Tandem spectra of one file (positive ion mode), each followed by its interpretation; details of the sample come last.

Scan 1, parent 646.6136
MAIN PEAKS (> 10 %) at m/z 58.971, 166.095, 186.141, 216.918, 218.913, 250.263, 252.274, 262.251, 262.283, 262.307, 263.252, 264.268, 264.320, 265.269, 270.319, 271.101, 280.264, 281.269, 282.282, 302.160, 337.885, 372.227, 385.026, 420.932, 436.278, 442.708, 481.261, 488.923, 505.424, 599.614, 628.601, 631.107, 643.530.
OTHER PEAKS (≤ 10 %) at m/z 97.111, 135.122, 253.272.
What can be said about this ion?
Ion C42H80NO3+, likely [M+H]+ of C42H79NO3; structure open. Some main peaks are unassigned, so the spectrum may be mixed. Elutes at 12.1 min.

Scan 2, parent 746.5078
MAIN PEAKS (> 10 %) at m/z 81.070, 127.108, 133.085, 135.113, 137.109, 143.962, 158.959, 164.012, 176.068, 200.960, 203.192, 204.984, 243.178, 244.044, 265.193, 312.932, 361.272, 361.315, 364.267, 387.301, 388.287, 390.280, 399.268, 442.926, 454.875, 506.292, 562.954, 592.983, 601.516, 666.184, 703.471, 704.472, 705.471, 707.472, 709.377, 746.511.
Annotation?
Fragments with one fitting formula: 135.113 C5H15N2O2+, 81.070 C6H9+. Elutes at 12.1 min.

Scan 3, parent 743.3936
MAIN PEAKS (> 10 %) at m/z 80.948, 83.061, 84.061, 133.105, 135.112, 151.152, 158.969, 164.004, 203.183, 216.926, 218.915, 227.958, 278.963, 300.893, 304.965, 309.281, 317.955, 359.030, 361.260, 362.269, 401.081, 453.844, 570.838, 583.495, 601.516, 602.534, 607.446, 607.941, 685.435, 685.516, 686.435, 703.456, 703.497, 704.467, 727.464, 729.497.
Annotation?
Fragments with one fitting formula: 135.112 C5H15N2O2+, 83.061 C4H7N2+. Elutes at 12.7 min.

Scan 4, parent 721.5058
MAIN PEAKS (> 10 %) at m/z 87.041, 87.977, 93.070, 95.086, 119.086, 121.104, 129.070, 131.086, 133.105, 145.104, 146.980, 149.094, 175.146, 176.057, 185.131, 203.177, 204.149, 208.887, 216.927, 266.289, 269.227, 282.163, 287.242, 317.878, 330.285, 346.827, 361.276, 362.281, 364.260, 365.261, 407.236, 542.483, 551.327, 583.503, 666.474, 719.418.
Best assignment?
Fragments with one fitting formula: 131.086 C10H11+, 129.070 C10H9+, 119.086 C9H11+, 95.086 C7H11+, 93.070 C7H9+. Elutes at 11.0 min.

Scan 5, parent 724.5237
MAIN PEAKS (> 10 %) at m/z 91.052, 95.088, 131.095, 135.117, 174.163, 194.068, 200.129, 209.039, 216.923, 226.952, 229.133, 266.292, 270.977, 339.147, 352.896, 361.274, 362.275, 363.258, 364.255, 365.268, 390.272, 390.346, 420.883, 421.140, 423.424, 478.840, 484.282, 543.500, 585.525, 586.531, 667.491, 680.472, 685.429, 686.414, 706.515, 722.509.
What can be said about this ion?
Best ion formula, uncertain: C41H75NO7P+. Elutes at 13.0 min.

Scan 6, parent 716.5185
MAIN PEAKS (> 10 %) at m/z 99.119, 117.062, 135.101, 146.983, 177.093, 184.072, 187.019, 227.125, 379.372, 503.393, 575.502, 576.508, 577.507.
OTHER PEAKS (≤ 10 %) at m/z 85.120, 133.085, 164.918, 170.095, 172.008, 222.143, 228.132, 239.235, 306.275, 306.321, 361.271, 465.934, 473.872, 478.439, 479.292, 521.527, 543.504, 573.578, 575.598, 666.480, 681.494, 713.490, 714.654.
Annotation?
Best ion formula, uncertain: C39H75NO8P+. Likely class: Glycerophospholipids. Elutes at 10.1 min.
Peaks: 135.101 C6H15O3+; 170.095 C5H17NO3P+; 239.235 C16H31O+; 361.271 C23H37O3+; 478.439 C27H61NO3P+; 521.527 C35H69O2+; 575.502 C37H67O4+

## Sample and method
Sample origin: Homo sapiens
MS platform: maXis
This injection: material: sputum; method: C18 reversed-phase, positive ESI, maXis qTOF
Project: Cross Sectional CF Sputum Samples
Keywords: cystic fibrosis, sputum
